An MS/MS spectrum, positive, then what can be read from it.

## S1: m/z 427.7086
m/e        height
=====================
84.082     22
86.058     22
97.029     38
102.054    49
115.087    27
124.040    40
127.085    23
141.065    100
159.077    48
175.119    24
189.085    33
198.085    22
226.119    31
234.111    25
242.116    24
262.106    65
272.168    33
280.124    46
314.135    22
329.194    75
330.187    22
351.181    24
By mass alone: 141.065 C6H9N2O2+, 124.040 C6H6NO2+, 115.087 C5H11N2O+, 102.054 C4H8NO2+, 97.029 C5H5O2+, 84.082 C5H10N+. Commonly read as 84.082 (lysine or pipecolate immonium), though other structures fit. Formula: undetermined. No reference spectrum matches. RT 62 s.

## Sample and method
Organism: Cutibacterium acnes
Mass spectrometer: maXis
Study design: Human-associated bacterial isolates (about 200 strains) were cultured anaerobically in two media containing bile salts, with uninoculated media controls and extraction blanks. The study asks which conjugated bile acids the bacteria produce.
Run details: material: bacterial culture; medium: fecal culture medium with bile salts; method: polar C18 reverse phase, positive ESI, maXis Q-ToF; time: 72 h anaerobic incubation; extract: methanol; strain: Propionibacterium acnes HL037PA1
Data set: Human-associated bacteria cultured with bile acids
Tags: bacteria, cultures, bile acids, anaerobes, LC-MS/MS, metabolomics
